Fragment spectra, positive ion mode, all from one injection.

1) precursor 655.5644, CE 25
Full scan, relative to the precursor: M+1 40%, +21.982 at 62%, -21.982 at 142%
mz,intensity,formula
81.0702,163,C6H9+
83.0859,92,C6H11+
93.0701,110,C7H9+
95.0857,193,C7H11+
97.1013,75,C7H13+
107.0856,75,C8H11+
109.1012,117,C8H13+
121.1011,125,C9H13+
135.1165,88,C10H15+
655.5635,999,precursor
ID: Ion formula probably C43H75O4+. Likely class: Glycerolipids. Confidence 0.87. It comes off at 1078 s.

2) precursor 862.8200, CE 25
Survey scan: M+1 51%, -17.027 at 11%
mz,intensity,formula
83.0860,296,C6H11+
85.1015,498,C6H13+
95.0857,229,C7H11+
97.1014,282,C7H13+
537.5205,250,
563.5399,878,C37H71O3+
577.5170,610,
589.5536,999,
591.5674,234,
605.5490,353,C39H73O4+
ID: Composition C55H108NO5+; not identified further. Likely class: Glycerolipids. Confidence 0.98. It comes off at 1086 s.

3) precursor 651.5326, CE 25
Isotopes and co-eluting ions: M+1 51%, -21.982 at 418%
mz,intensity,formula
81.0703,215,C6H9+
83.0859,115,C6H11+
91.0545,140,C7H7+
93.0701,140,C7H9+
95.0858,227,C7H11+
109.1013,133,C8H13+
119.0855,106,C9H11+
121.1011,112,C9H13+
131.0853,105,C10H11+
651.5312,999,precursor
ID: Ion C43H71O4+, likely [M+H-H2O]+ of C43H72O5; structure open. Likely class: Glycerolipids. Confidence 0.87. It comes off at 1075 s.

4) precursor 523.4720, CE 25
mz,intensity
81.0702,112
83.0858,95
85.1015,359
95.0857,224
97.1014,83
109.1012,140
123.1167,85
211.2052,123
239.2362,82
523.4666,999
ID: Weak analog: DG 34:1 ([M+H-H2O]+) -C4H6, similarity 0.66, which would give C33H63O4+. Formula candidates: C33H63O4+ 0.58. The first would be C33H62O4 as [M+H]+. Assuming C33H63O4+: main product ions: 239.2362 C16H31O+, 211.2052 C14H27O+, 123.1167 C9H15+, 109.1012 C8H13+, 97.1014 C7H13+, 95.0857 C7H11+, 85.1015 C6H13+, 83.0858 C6H11+, 81.0702 C6H9+. The spectrum may be mixed. It comes off at 1076 s.

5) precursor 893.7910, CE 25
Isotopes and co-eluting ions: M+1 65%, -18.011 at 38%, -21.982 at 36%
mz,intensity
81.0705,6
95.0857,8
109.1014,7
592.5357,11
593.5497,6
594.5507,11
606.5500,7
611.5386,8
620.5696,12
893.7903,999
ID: Ion formula probably C57H106NaO5+. Another ion of the same compound would help confirm this. It comes off at 1087 s.

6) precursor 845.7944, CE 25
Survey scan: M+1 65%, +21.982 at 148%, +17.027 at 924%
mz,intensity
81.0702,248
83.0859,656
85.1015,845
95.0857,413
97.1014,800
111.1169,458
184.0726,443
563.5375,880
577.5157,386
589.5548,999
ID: Fragments with one fitting formula: 111.1169 C8H15+, 97.1014 C7H13+, 95.0857 C7H11+, 85.1015 C6H13+, 83.0859 C6H11+, 81.0702 C6H9+. It comes off at 1086 s.

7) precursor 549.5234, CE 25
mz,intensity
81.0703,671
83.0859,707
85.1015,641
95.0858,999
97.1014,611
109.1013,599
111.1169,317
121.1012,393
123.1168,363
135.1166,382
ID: Formula candidates: C36H69O3+ 0.92. Assuming C36H69O3+: fragments: 135.1166 C10H15+, 123.1168 C9H15+, 121.1012 C9H13+, 111.1169 C8H15+, 109.1013 C8H13+, 97.1014 C7H13+, 95.0858 C7H11+, 85.1015 C6H13+, 83.0859 C6H11+, 81.0703 C6H9+. The spectrum may be mixed. It comes off at 1086 s.

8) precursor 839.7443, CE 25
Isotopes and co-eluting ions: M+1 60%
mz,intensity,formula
279.2674,14,C19H35O+
535.5094,5,C35H67O3+
557.4888,7,
583.5034,7,
839.7432,999,precursor
ID: Ion formula probably C53H100NaO5+. It comes off at 1075 s.

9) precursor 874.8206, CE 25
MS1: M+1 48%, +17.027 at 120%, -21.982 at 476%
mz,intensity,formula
81.0702,145,C6H9+
83.0859,132,C6H11+
95.0857,192,C7H11+
109.1012,150,C8H13+
575.5019,999,C37H67O4+
577.5169,259,
589.5168,194,
601.5172,182,
603.5330,670,C39H71O4+
617.5480,298,
ID: Ion formula probably C56H108NO5+. It comes off at 1086 s.

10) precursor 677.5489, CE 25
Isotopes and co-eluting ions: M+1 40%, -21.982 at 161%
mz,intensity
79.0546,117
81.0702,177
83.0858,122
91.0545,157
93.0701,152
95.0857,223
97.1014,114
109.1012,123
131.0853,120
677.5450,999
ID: Fragments with one fitting formula: 131.0853 C10H11+, 109.1012 C8H13+, 97.1014 C7H13+, 95.0857 C7H11+, 93.0701 C7H9+, 91.0545 C7H7+, 83.0858 C6H11+, 81.0702 C6H9+, 79.0546 C6H7+. It comes off at 1078 s.

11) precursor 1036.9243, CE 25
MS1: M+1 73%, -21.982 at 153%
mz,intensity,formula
81.0702,377,C6H9+
95.0857,467,C7H11+
109.1013,292,C8H13+
121.1012,264,C9H13+
577.5181,422,C37H69O4+
631.5638,252,
687.6263,253,
709.6107,250,
737.6422,999,C49H85O4+
763.6587,299,C51H87O4+
ID: Ion formula probably C67H122NO6+. It comes off at 1087 s.

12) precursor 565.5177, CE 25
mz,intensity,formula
81.0701,121,C6H9+
83.0859,170,C6H11+
85.1015,999,C6H13+
86.1049,101,
95.0857,174,C7H11+
97.1013,179,C7H13+
99.1169,161,C7H15+
109.1014,133,C8H13+
113.1324,90,C8H17+
123.1167,85,C9H15+
ID: Ion formula probably C36H69O4+. The spectrum may be mixed. It comes off at 1083 s.

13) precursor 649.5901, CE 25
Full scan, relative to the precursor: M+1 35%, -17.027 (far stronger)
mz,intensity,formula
81.0703,123,C6H9+
95.0858,155,C7H11+
109.1012,131,C8H13+
121.1011,95,C9H13+
135.1166,120,C10H15+
149.1322,104,C11H17+
161.1322,122,C12H17+
175.1476,87,C13H19+
367.3350,102,C27H43+
649.5951,999,precursor
ID: Ion C45H77O2+, likely [M+H]+ of C45H76O2; structure open. Confidence 0.79. It comes off at 1086 s.

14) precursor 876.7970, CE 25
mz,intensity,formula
81.0702,107,C6H9+
83.0859,198,C6H11+
85.1015,163,C6H13+
95.0858,156,C7H11+
97.1014,227,C7H13+
111.1168,129,C8H15+
563.5393,162,C37H71O3+
577.5175,999,C37H69O4+
591.5365,117,C38H71O4+
603.5425,611,
ID: Ion formula probably C55H106NO6+. Likely class: Glycerolipids. Confidence 0.89. The spectrum may be mixed. It comes off at 1084 s.

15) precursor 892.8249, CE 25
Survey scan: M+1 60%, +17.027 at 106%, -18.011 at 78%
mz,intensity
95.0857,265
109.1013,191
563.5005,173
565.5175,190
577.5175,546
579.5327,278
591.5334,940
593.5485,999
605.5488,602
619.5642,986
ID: Fragments with one fitting formula: 109.1013 C8H13+, 95.0857 C7H11+. It comes off at 1084 s.

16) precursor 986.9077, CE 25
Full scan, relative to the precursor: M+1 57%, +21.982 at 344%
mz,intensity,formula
81.0702,203,C6H9+
83.0859,170,C6H11+
95.0857,257,C7H11+
576.5070,158,
603.5343,158,C39H71O4+
604.5349,424,
605.5394,370,C38H71NO4+•
686.6133,765,
687.6177,999,C44H81NO4+•
715.6490,188,C46H85NO4+•
ID: Ion formula probably C63H120NO6+. The call may need more than this one scan. Confidence 0.63. It comes off at 1081 s.

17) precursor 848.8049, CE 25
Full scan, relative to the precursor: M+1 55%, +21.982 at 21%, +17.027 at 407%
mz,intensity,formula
81.0702,115,C6H9+
83.0859,120,C6H11+
95.0858,163,C7H11+
97.1013,88,C7H13+
109.1011,126,C8H13+
549.4865,401,C35H65O4+
563.5014,212,
575.5010,234,
577.5174,999,C37H69O4+
591.5333,602,C38H71O4+
ID: Ion formula probably C54H106NO5+. It comes off at 1083 s.

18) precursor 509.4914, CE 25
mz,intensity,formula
81.0701,54,C6H9+
83.0858,61,C6H11+
85.1015,999,C6H13+
95.0858,88,C7H11+
97.1012,53,C7H13+
99.1169,160,C7H15+
109.1012,61,C8H13+
113.1323,76,C8H17+
211.2053,79,C14H27O+
509.4946,854,precursor
ID: Ion formula probably C33H65O3+. It comes off at 1081 s.

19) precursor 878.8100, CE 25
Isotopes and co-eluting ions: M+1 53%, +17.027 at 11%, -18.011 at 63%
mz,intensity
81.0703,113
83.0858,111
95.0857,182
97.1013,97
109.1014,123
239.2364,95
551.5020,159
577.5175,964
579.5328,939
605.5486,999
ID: Fragments with one fitting formula: 109.1014 C8H13+, 97.1013 C7H13+, 95.0857 C7H11+, 83.0858 C6H11+, 81.0703 C6H9+. It comes off at 1078 s.

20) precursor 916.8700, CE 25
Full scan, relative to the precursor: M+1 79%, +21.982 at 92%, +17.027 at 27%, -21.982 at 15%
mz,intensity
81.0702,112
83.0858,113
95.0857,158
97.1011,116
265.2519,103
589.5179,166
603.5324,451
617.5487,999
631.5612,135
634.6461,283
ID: Fragments with one fitting formula: 97.1011 C7H13+, 95.0857 C7H11+, 83.0858 C6H11+, 81.0702 C6H9+. It comes off at 1078 s.

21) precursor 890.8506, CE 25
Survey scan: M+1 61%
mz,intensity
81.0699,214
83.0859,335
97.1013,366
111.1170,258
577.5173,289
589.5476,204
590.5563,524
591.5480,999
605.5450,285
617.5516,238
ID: Ion formula probably C57H112NO5+. It comes off at 1078 s.

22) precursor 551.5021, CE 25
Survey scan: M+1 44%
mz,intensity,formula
81.0702,112,C6H9+
83.0858,116,C6H11+
85.1015,175,C6H13+
95.0857,180,C7H11+
97.1013,72,C7H13+
109.1011,116,C8H13+
123.1167,71,C9H15+
137.1320,39,C10H17+
239.2361,148,C16H31O+
551.5012,999,precursor
ID: Composition C35H67O4+; not identified further. Likely class: Glycerolipids. Confidence 1.00. It comes off at 1081 s.

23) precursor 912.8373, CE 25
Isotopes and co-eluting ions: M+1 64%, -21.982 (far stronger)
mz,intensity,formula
81.0703,157,C6H9+
83.0859,107,C6H11+
85.1015,111,C6H13+
95.0858,180,C7H11+
109.1011,112,C8H13+
339.2884,195,C21H39O3+
565.5545,106,C37H73O3+
627.5331,999,C41H71O4+
629.5491,187,C41H73O4+
655.5645,788,C43H75O4+
ID: Ion formula probably C59H110NO5+. It comes off at 1082 s.

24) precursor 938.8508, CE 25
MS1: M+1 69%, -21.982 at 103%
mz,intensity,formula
81.0703,144,C6H9+
83.0858,95,C6H11+
85.1015,172,C6H13+
95.0858,170,C7H11+
109.1013,104,C8H13+
121.1012,106,C9H13+
565.5549,142,C37H73O3+
653.5482,999,
655.5641,219,C43H75O4+
681.5798,498,C45H77O4+
ID: Ion formula probably C61H112NO5+. Likely class: Glycerolipids. Confidence 0.89. It comes off at 1080 s.

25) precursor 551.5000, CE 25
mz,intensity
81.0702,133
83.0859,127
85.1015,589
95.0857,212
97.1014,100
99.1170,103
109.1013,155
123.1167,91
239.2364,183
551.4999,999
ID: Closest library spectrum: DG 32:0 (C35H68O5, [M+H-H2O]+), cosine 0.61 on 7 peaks; too weak to name it. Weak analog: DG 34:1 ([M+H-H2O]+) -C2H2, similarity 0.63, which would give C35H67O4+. Fragments with one fitting formula: 123.1167 C9H15+, 109.1013 C8H13+, 99.1170 C7H15+, 97.1014 C7H13+, 95.0857 C7H11+, 85.1015 C6H13+, 83.0859 C6H11+, 81.0702 C6H9+. The spectrum may be mixed. It comes off at 1089 s.

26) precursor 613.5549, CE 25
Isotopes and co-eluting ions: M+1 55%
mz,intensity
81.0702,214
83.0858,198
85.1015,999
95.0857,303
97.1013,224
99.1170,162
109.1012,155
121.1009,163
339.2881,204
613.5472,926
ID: Formula candidates: C41H73O3+ 0.70. The first would be C41H72O3 as [M+H]+. Assuming C41H73O3+: peaks explained: 121.1009 C9H13+, 109.1012 C8H13+, 99.1170 C7H15+, 97.1013 C7H13+, 95.0857 C7H11+, 85.1015 C6H13+, 83.0858 C6H11+, 81.0702 C6H9+. It comes off at 1077 s.

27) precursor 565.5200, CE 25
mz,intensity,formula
81.0703,374,C6H9+
83.0859,753,C6H11+
84.0892,202,
85.1015,999,C6H13+
95.0858,530,C7H11+
97.1014,741,C7H13+
98.1046,246,
109.1013,359,C8H13+
111.1168,341,C8H15+
123.1166,231,C9H15+
ID: Ion formula probably C36H69O4+. The spectrum may be mixed. It comes off at 1076 s.

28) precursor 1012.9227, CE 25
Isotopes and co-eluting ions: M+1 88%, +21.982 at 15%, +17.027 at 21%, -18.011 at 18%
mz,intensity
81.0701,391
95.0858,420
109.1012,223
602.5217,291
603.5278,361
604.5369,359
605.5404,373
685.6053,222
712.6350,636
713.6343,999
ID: Composition C65H122NO6+; not identified further. It comes off at 1084 s.

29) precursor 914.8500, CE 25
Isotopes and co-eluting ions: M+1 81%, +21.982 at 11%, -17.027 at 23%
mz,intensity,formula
83.0859,419,C6H11+
85.1015,999,C6H13+
97.1014,448,C7H13+
563.5384,980,C37H71O3+
565.5545,408,C37H73O3+
589.5554,321,C39H73O3+
615.5696,807,C41H75O3+
629.5469,421,
641.5850,925,C43H77O3+
655.5665,441,
ID: Ion C59H112NO5+, likely [M+NH4]+ of C59H108O5; structure open. Likely class: Glycerolipids. Confidence 0.87. It comes off at 1083 s.

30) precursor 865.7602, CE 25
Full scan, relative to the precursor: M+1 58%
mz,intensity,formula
81.0703,6,C6H9+
83.0859,6,C6H11+
95.0858,7,C7H11+
97.1014,6,C7H13+
279.2686,10,C19H35O+
561.5181,5,
583.5039,13,
591.5513,5,
592.5471,7,
865.7591,999,precursor
ID: Ion formula probably C55H102NaO5+. Another ion of the same compound would help confirm this. Confidence 0.64. It comes off at 1075 s.

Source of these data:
Species: Homo sapiens
Acquired on: ABI Sciex 6600 TripleTOF
Sample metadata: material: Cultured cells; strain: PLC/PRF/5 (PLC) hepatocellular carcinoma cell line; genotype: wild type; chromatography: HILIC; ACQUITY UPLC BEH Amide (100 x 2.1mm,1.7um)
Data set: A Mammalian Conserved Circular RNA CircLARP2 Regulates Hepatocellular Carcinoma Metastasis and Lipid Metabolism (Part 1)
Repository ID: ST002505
